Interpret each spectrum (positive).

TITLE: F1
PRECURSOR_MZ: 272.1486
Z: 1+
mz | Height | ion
255.1221 | 0.44 | C13H19O5+ loss of NH3
239.1279 | 0.11 | 
238.1153 | 0.10 | 
237.1118 | 0.54 | C13H17O4+ loss of H2O + NH3
226.0521 | 0.10 | 
220.1047 | 0.17 | 
219.1014 | 0.85 | C13H15O3+ loss of 2 H2O + NH3
201.0912 | 0.15 | C13H13O2+ loss of H9NO3
195.1014 | 0.16 | C11H15O3+ loss of C2H7NO2
193.1225 | 0.10 | C12H17O2+ loss of CH5NO3
191.1065 | 0.16 | C12H15O2+ loss of CH7NO3
177.0910 | 0.20 | C11H13O2+ loss of C2H9NO3
173.0960 | 0.57 | C12H13O+ loss of CH9NO4
160.0836 | 0.15 | 
159.0801 | 1.00 | C11H11O+ loss of C2H11NO4
159.0676 | 0.16 | 
149.0960 | 0.21 | C10H13O+ loss of C3H9NO4
147.0824 | 0.09 | 
141.0547 | 0.14 | C7H9O3+ loss of C6H13NO2
139.0753 | 0.13 | C8H11O2+ loss of C5H11NO3
135.0804 | 0.11 | 
131.0492 | 0.18 | C9H7O+ loss of C4H15NO4
127.0753 | 0.39 | C7H11O2+ loss of C6H11NO3
126.0549 | 0.28 | 
125.0976 | 0.09 | 
121.0662 | 0.11 | 
109.0648 | 0.11 | C7H9O+ loss of C6H13NO4
107.0855 | 0.10 | C8H11+ loss of C5H11NO5
107.0491 | 0.13 | C7H7O+ loss of C6H15NO4
103.0541 | 0.18 | C8H7+ loss of C5H15NO5
99.0440 | 0.59 | C5H7O2+ loss of C8H15NO3
97.0647 | 0.56 | C6H9O+ loss of C7H13NO4
95.0491 | 0.13 | C6H7O+ loss of C7H15NO4
93.0708 | 0.09 | C7H9+ loss of C6H13NO5
83.0491 | 0.10 | C5H7O+ loss of C8H15NO4
81.0699 | 0.09 | C6H9+ loss of C7H13NO5
$$$$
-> Best ion formula, uncertain: C13H22NO5+. Observed at 131 s.

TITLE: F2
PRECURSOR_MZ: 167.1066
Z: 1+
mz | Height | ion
167.1065 | 0.63 | C10H15O2+ (precursor)
150.0993 | 0.11 | 
149.0960 | 0.79 | C10H13O+ loss of H2O
149.0603 | 0.04 | 
143.9968 | 0.07 | 
141.0547 | 0.11 | 
131.0856 | 0.06 | C10H11+ loss of 2 H2O
127.0754 | 0.05 | C7H11O2+ loss of C3H4
125.0961 | 0.05 | 
125.0597 | 0.06 | C7H9O2+ loss of C3H6
123.1168 | 0.04 | 
123.0804 | 0.05 | 
122.1044 | 0.04 | 
121.1011 | 0.28 | C9H13+ loss of CH2O2
120.9808 | 0.12 | 
111.0440 | 0.06 | C6H7O2+ loss of C4H8
110.0681 | 0.04 | 
109.1012 | 0.03 | 
109.0647 | 0.39 | C7H9O+ loss of C3H6O
109.0284 | 0.04 | C6H5O2+ loss of C4H10
108.0887 | 0.08 | 
107.0854 | 0.89 | C8H11+ loss of C2H4O2
105.0698 | 0.08 | C8H9+ loss of C2H6O2
102.9701 | 0.25 | 
97.0647 | 0.05 | C6H9O+ loss of C4H6O
95.0854 | 0.05 | C7H11+ loss of C3H4O2
95.0491 | 0.03 | 
93.0698 | 0.14 | C7H9+ loss of C3H6O2
91.0539 | 0.03 | 
85.0645 | 0.03 | 
84.9597 | 1.00 | 
81.0699 | 0.14 | C6H9+ loss of C4H6O2
79.0543 | 0.10 | C6H7+ loss of C4H8O2
71.0493 | 0.05 | C4H7O+ loss of C6H8O
67.0545 | 0.03 | 
56.9652 | 0.03 | 
$$$$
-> Ion formula C10H15O2+; adduct and structure open. Observed at 131 s.

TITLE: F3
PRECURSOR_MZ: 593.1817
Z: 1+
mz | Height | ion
365.0873 | 0.18 | C17H17O9+
351.1841 | 0.09 | 
351.1452 | 0.07 | C18H23O7+
349.1663 | 0.06 | C19H25O6+
349.1276 | 0.08 | 
349.0824 | 0.06 | 
323.1494 | 0.08 | C17H23O6+
311.1494 | 0.12 | C16H23O6+
309.1341 | 0.08 | C16H21O6+
307.1560 | 0.06 | C17H23O5+
307.1216 | 0.08 | 
303.0896 | 0.06 | C9H19O11+
301.1109 | 0.30 | C10H21O10+
301.0800 | 0.05 | 
267.1562 | 0.47 | C13H24NaO4+
251.0880 | 0.48 | C11H16NaO5+
250.0810 | 0.56 | 
249.1143 | 0.08 | 
236.0672 | 0.06 | 
221.0452 | 0.05 | C11H9O5+
205.0501 | 0.26 | C11H9O4+
189.0526 | 0.45 | C9H10NaO3+
181.0518 | 0.31 | 
177.0566 | 0.06 | 
167.0724 | 0.22 | 
165.0559 | 0.09 | 
163.0407 | 0.19 | 
151.0401 | 0.18 | C8H7O3+
139.0399 | 0.13 | C7H7O3+
137.0597 | 1.00 | C8H9O2+
127.0391 | 0.05 | C6H7O3+
126.8506 | 0.05 | 
123.0451 | 0.27 | C7H7O2+
115.0395 | 0.06 | C5H7O3+
97.0291 | 0.05 | C5H5O2+
86.0972 | 0.05 | 
$$$$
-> Likely formula C26H34O14 ([M+Na]+, ion C26H34NaO14+). Observed at 131 s.

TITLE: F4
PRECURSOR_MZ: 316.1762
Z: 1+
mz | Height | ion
283.1577 | 0.52 | 
281.1376 | 0.61 | C15H21O5+ loss of H2O + NH3
271.0952 | 0.17 | 
265.1426 | 0.41 | 
263.1267 | 0.36 | C15H19O4+ loss of 2 H2O + NH3
247.1323 | 0.18 | 
245.1164 | 0.18 | C15H17O3+ loss of H9NO3
221.1202 | 0.19 | 
220.1124 | 0.20 | 
199.0960 | 0.17 | C10H15O4+ loss of C5H11NO2
193.0859 | 0.15 | 
183.1017 | 0.44 | C10H15O3+ loss of C5H11NO3
175.0754 | 0.24 | 
167.0702 | 0.24 | C9H11O3+ loss of C6H15NO3
165.0909 | 0.27 | C10H13O2+ loss of C5H13NO4
153.0909 | 0.39 | C9H13O2+ loss of C6H13NO4
151.0753 | 0.41 | C9H11O2+ loss of C6H15NO4
149.0597 | 0.28 | C9H9O2+ loss of C6H17NO4
141.0911 | 0.14 | C8H13O2+ loss of C7H13NO4
139.0752 | 0.22 | C8H11O2+ loss of C7H15NO4
137.0597 | 0.53 | C8H9O2+ loss of C7H17NO4
135.0807 | 0.15 | 
127.0753 | 0.19 | C7H11O2+ loss of C8H15NO4
125.0598 | 0.39 | C7H9O2+ loss of C8H17NO4
123.0805 | 0.34 | 
123.0440 | 0.15 | C7H7O2+ loss of C8H19NO4
121.0649 | 0.16 | C8H9O+ loss of C7H17NO5
111.0806 | 0.16 | C7H11O+
109.0647 | 0.31 | C7H9O+
107.0491 | 0.26 | C7H7O+
101.0607 | 0.16 | C5H9O2+
99.0439 | 1.00 | C5H7O2+
97.0647 | 0.24 | C6H9O+
95.0853 | 0.15 | C7H11+
95.0490 | 0.48 | C6H7O+
71.0492 | 0.14 | C4H7O+
$$$$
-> Likely formula C15H22O6 ([M+NH4]+, ion C15H26NO6+). A better scan would help confirm this. Observed at 132 s.

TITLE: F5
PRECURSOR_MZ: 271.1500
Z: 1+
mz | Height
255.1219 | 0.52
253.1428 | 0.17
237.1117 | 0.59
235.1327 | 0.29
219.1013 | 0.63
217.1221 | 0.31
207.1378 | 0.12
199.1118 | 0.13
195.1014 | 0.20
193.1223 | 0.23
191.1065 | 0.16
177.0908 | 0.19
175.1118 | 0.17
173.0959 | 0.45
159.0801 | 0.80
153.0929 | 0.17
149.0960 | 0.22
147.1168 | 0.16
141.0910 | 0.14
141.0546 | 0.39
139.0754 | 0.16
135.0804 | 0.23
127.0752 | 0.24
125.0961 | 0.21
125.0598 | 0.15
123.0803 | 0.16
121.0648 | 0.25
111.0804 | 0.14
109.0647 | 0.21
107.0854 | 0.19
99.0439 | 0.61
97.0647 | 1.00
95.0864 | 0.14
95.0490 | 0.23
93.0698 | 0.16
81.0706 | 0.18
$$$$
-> Fragments with one fitting formula: 147.1168 C11H15+, 107.0854 C8H11+, 95.0864 C7H11+, 93.0698 C7H9+, 81.0706 C6H9+. Observed at 132 s.

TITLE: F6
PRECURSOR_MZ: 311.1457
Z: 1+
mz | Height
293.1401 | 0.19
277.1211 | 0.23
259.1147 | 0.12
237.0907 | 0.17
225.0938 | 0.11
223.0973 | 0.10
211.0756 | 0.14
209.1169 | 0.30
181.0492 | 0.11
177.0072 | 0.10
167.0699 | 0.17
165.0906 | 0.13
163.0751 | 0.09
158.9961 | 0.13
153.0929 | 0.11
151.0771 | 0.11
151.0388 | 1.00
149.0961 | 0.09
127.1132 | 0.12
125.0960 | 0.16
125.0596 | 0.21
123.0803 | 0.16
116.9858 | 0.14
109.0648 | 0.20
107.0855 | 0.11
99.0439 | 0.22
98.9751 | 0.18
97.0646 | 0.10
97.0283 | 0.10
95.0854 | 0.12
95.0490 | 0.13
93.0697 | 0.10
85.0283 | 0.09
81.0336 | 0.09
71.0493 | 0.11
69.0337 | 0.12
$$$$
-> Fragments with one fitting formula: 107.0855 C8H11+, 95.0854 C7H11+, 93.0697 C7H9+, 85.0283 C4H5O2+. Observed at 133 s.

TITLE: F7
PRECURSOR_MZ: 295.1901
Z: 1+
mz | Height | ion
279.1261 | 0.19 | 
277.1252 | 0.25 | 
253.0853 | 0.15 | 
237.1114 | 0.20 | C13H17O4+ loss of C4H10
219.1013 | 0.23 | 
211.0762 | 0.22 | 
209.1171 | 1.00 | C12H17O3+ loss of C5H10O
202.1103 | 0.20 | 
191.1063 | 0.26 | C12H15O2+ loss of C5H12O2
187.0753 | 0.16 | 
163.1117 | 0.19 | C11H15O+ loss of C6H12O3
159.0823 | 0.16 | 
153.0930 | 0.16 | 
151.0390 | 0.29 | C8H7O3+ loss of C9H20O
149.0960 | 0.17 | C10H13O+ loss of C7H14O3
135.0803 | 0.21 | 
133.0665 | 0.29 | 
127.1117 | 0.24 | C8H15O+ loss of C9H12O3
125.0962 | 0.19 | 
125.0597 | 0.42 | C7H9O2+ loss of C10H18O2
123.1168 | 0.29 | C9H15+ loss of C8H12O4
123.0803 | 0.24 | 
121.1013 | 0.20 | C9H13+ loss of C8H14O4
111.0803 | 0.21 | C7H11O+ loss of C10H16O3
109.0659 | 0.26 | C7H9O+ loss of C10H18O3
107.0855 | 0.18 | C8H11+ loss of C9H16O4
107.0492 | 0.31 | C7H7O+ loss of C10H20O3
102.0912 | 0.22 | 
99.0439 | 0.47 | C5H7O2+ loss of C12H20O2
97.0648 | 0.20 | C6H9O+ loss of C11H18O3
95.0864 | 0.26 | C7H11+
95.0490 | 0.20 | C6H7O+
93.0697 | 0.16 | C7H9+
85.0292 | 0.15 | C4H5O2+
81.0707 | 0.26 | C6H9+
71.0500 | 0.21 | C4H7O+
$$$$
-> Likely formula C17H26O4 ([M+H]+, ion C17H27O4+). Observed at 133 s.
Possible structures for C17H26O4 [M+H]+ (probability): 6-Gingerol, CCCCCC(O)CC(=O)CCc1ccc(O)c(OC)c1: 14%; none of these: 86%

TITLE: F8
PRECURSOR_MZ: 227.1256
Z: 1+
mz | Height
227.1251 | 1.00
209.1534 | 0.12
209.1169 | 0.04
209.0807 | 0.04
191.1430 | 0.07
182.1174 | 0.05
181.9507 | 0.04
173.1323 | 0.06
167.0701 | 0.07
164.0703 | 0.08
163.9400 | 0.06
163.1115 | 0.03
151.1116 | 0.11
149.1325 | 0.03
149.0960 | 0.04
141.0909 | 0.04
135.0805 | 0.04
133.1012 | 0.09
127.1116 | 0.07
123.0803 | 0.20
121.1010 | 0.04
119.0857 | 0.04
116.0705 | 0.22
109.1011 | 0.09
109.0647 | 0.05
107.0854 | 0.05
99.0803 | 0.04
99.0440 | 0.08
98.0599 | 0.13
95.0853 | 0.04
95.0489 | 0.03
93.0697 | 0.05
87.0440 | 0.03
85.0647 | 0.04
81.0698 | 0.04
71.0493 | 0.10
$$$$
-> Fragments with one fitting formula: 95.0853 C7H11+, 87.0440 C4H7O2+. Observed at 134 s.

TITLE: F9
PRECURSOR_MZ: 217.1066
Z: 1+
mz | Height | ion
217.1066 | 0.73 | C10H17O5+ (precursor)
201.0910 | 0.15 | 
199.0963 | 0.10 | C10H15O4+ loss of H2O
194.9432 | 0.03 | 
191.1067 | 0.03 | 
189.0908 | 0.34 | 
187.0752 | 0.07 | 
186.0672 | 0.04 | 
175.0743 | 0.04 | 
174.0840 | 0.11 | 
174.0673 | 0.14 | 
173.0807 | 0.94 | C8H13O4+ loss of C2H4O
169.0643 | 0.04 | 
159.0801 | 0.14 | 
158.0723 | 0.02 | 
157.0645 | 0.05 | 
156.0733 | 0.12 | 
155.0701 | 1.00 | C8H11O3+ loss of C2H6O2
147.0650 | 0.02 | 
141.0698 | 0.05 | 
137.0596 | 0.04 | C8H9O2+ loss of C2H8O3
131.0855 | 0.12 | 
130.0578 | 0.02 | 
129.0690 | 0.05 | 
129.0545 | 0.23 | C6H9O3+ loss of C4H8O2
127.0753 | 0.06 | C7H11O2+ loss of C3H6O3
112.0473 | 0.06 | 
111.0439 | 0.67 | C6H7O2+ loss of C4H10O3
101.0596 | 0.17 | C5H9O2+ loss of C5H8O3
89.0596 | 0.16 | C4H9O2+ loss of C6H8O3
89.0232 | 0.03 | 
87.0439 | 0.02 | 
85.0647 | 0.04 | 
83.0854 | 0.03 | 
83.0491 | 0.17 | C5H7O+ loss of C5H10O4
55.0546 | 0.10 | C4H7+ loss of C6H10O5
$$$$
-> Tentatively Lactone G (AA-DEG), O=C1CCCCC(=O)OCCOCCO1 (C10H16O5, [M+H]+). Observed at 134 s.
Possible structures for C10H16O5 [M+H]+ (probability): Lactone G (AA-DEG), O=C1CCCCC(=O)OCCOCCO1: 61%; none of these: 39%

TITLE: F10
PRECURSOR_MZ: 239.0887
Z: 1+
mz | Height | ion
239.0886 | 1.00 | C10H16NaO5+ (precursor)
223.1326 | 0.03 | 
221.1175 | 0.05 | 
205.1222 | 0.03 | 
203.1070 | 0.02 | 
199.0632 | 0.03 | 
193.1222 | 0.02 | 
181.0858 | 0.07 | C10H13O3+ loss of H3NaO2
181.0498 | 0.02 | 
179.1069 | 0.05 | 
175.1140 | 0.03 | 
165.0907 | 0.02 | C10H13O2+ loss of H3NaO3
163.1115 | 0.04 | 
163.0753 | 0.03 | C10H11O2+ loss of H5NaO3
161.0960 | 0.03 | 
155.0701 | 0.07 | C8H11O3+ loss of C2H5NaO2
153.0930 | 0.02 | 
140.0469 | 0.07 | 
137.0963 | 0.03 | C9H13O+ loss of CH3NaO4
135.0804 | 0.06 | 
133.1012 | 0.04 | 
125.0960 | 0.03 | 
125.0597 | 0.03 | C7H9O2+ loss of C3H7NaO3
123.0804 | 0.06 | 
123.0440 | 0.03 | C7H7O2+ loss of C3H9NaO3
119.0854 | 0.03 | C9H11+ loss of CH5NaO5
111.0803 | 0.03 | C7H11O+ loss of C3H5NaO4
109.0648 | 0.05 | C7H9O+ loss of C3H7NaO4
107.0854 | 0.04 | C8H11+ loss of C2H5NaO5
99.0439 | 0.12 | C5H7O2+ loss of C5H9NaO3
97.0646 | 0.05 | C6H9O+ loss of C4H7NaO4
95.0854 | 0.04 | C7H11+ loss of C3H5NaO5
95.0490 | 0.11 | C6H7O+ loss of C4H9NaO4
93.0697 | 0.03 | C7H9+ loss of C3H7NaO5
81.0698 | 0.03 | C6H9+ loss of C4H7NaO5
71.0493 | 0.03 | C4H7O+ loss of C6H9NaO4
$$$$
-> Likely formula C10H16O5 ([M+Na]+, ion C10H16NaO5+). Observed at 135 s.

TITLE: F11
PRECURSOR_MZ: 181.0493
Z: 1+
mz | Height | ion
181.0494 | 1.00 | C9H9O4+ (precursor)
172.0686 | 0.02 | 
171.0650 | 0.16 | 
164.0724 | 0.02 | 
163.0752 | 0.03 | 
159.9690 | 0.04 | 
142.0261 | 0.05 | 
141.9585 | 0.04 | 
138.0312 | 0.03 | 
137.0599 | 0.03 | C8H9O2+ loss of CO2
136.0754 | 0.02 | 
135.0804 | 0.04 | 
131.9743 | 0.06 | 
125.0597 | 0.05 | C7H9O2+ loss of C2O2
123.0804 | 0.03 | 
123.0441 | 0.06 | C7H7O2+ loss of C2H2O2
121.1012 | 0.05 | 
121.0649 | 0.02 | 
113.9637 | 0.16 | 
111.0442 | 0.04 | C6H7O2+ loss of C3H2O2
110.0362 | 0.05 | 
109.0646 | 0.02 | C7H9O+ loss of C2O3
107.0854 | 0.03 | 
99.0440 | 0.03 | C5H7O2+ loss of C4H2O2
97.0647 | 0.04 | C6H9O+ loss of C3O3
95.0490 | 0.07 | C6H7O+ loss of C3H2O3
93.0697 | 0.03 | C7H9+ loss of C2O4
93.0333 | 0.02 | C6H5O+ loss of C3H4O3
85.0283 | 0.07 | C4H5O2+ loss of C5H4O2
82.0414 | 0.03 | 
79.0543 | 0.02 | C6H7+ loss of C3H2O4
72.9372 | 0.03 | 
69.0337 | 0.03 | C4H5O+ loss of C5H4O3
67.0545 | 0.04 | C5H7+ loss of C4H2O4
65.0388 | 0.07 | C5H5+ loss of C4H4O4
56.9651 | 0.02 | 
$$$$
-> Ion formula C9H9O4+; adduct and structure open. Possibly formed in the source. Observed at 135 s.

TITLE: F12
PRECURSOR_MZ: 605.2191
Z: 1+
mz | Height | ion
605.2196 | 1.00 | C28H38NaO13+ (precursor)
445.1909 | 0.02 | C17H33O13+ loss of C11H5Na
443.1754 | 0.02 | 
397.1258 | 0.03 | C20H22NaO7+
323.1497 | 0.02 | C17H23O6+
321.1342 | 0.01 | C17H21O6+
252.1230 | 0.01 | 
251.1196 | 0.01 | 
250.1181 | 0.02 | 
249.1119 | 0.04 | C14H17O4+
221.0828 | 0.01 | 
219.1044 | 0.03 | 
194.0908 | 0.01 | 
193.0861 | 0.04 | C11H13O3+
189.0524 | 0.03 | C9H10NaO3+
181.0495 | 0.05 | C9H9O4+
179.0709 | 0.03 | C10H11O3+
167.0723 | 0.02 | 
161.0614 | 0.03 | 
151.0390 | 0.03 | C8H7O3+
149.0617 | 0.01 | 
137.0615 | 0.02 | 
133.0655 | 0.01 | C9H9O+
123.0448 | 0.02 | C7H7O2+
85.0291 | 0.01 | C4H5O2+
$$$$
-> Best ion formula, uncertain: C28H38NaO13+. Observed at 135 s.

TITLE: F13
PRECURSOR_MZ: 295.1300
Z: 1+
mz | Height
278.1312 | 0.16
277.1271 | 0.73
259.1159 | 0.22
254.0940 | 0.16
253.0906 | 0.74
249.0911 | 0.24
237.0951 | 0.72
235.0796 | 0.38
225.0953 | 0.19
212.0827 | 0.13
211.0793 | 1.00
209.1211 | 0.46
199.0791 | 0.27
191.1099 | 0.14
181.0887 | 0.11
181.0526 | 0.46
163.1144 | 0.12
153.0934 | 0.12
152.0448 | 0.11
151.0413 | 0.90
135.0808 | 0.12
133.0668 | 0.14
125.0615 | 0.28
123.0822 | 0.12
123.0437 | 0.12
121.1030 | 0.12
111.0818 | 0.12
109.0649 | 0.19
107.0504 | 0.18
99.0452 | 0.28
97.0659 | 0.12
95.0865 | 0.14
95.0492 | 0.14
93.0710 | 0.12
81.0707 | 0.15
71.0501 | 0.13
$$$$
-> Best ion formula, uncertain: C19H19O3+. Possibly formed in the source. Some main peaks are unassigned, so the spectrum may be mixed. Observed at 136 s.

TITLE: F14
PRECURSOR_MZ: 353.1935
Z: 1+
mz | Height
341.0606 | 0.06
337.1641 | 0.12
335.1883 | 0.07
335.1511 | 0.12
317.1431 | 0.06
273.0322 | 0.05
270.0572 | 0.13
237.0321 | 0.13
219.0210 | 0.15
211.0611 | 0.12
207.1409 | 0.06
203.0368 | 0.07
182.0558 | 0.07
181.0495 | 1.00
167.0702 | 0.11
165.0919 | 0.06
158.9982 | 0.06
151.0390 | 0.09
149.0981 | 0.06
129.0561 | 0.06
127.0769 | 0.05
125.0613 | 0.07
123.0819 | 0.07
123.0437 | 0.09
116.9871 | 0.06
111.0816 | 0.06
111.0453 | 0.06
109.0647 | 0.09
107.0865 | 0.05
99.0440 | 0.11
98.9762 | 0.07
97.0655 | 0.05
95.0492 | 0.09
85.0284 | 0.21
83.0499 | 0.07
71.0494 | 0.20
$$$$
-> Fragments with one fitting formula: 111.0816 C7H11O+, 111.0453 C6H7O2+, 107.0865 C8H11+, 97.0655 C6H9O+, 85.0284 C4H5O2+, 83.0499 C5H7O+. Observed at 136 s.

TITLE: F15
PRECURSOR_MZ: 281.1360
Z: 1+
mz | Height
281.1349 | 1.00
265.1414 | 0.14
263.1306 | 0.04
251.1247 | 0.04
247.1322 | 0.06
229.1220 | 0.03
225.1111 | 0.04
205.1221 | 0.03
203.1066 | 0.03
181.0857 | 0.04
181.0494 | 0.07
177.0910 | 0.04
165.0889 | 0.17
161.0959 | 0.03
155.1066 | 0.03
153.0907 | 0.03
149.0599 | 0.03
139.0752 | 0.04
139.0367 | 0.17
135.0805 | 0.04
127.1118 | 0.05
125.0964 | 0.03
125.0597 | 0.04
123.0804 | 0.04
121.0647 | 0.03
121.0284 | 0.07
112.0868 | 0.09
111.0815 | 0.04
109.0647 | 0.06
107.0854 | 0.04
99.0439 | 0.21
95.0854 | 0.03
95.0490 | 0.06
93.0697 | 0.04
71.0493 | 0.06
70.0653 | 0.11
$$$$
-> Neutral losses: CH2O to 251.1247. Fragments with one fitting formula: 111.0815 C7H11O+, 107.0854 C8H11+, 95.0854 C7H11+, 93.0697 C7H9+, 70.0653 C4H8N+. Observed at 136 s.

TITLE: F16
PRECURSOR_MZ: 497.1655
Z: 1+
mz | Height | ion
313.0910 | 0.02 | 
295.0802 | 0.07 | C14H15O7+
275.0908 | 0.03 | 
185.0808 | 0.17 | C9H13O4+
181.0494 | 0.10 | C9H9O4+
169.0494 | 0.14 | C8H9O4+
153.0544 | 0.06 | C8H9O3+
153.0182 | 0.03 | 
152.0423 | 0.09 | 
151.0389 | 1.00 | C8H7O3+
125.0597 | 0.05 | C7H9O2+
121.0284 | 0.02 | 
111.0439 | 0.03 | 
109.0285 | 0.03 | 
97.0282 | 0.02 | 
85.0284 | 0.03 | 
81.0335 | 0.04 | C5H5O+
$$$$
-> Tentatively COc1cc(C(=O)OCC2OC(Oc3cc(OC)c(OC)c(OC)c3)C(O)C(O)C2O)ccc1O or a related isomer (C23H28O12, [M+H]+). Likely class: Tannins. Observed at 137 s.
Possible structures for C23H28O12 [M+H]+ (probability): COc1cc(C(=O)OCC2OC(Oc3cc(OC)c(OC)c(OC)c3)C(O)C(O)C2O)ccc1O: 33%; none of these: 67%

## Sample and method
Sample origin: Homo sapiens
Mass spectrometer: Q Exactive
Preparation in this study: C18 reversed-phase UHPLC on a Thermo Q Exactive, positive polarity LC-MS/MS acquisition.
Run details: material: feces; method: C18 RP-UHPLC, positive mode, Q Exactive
Title: ONR HumanStudy
Keywords: Sleep
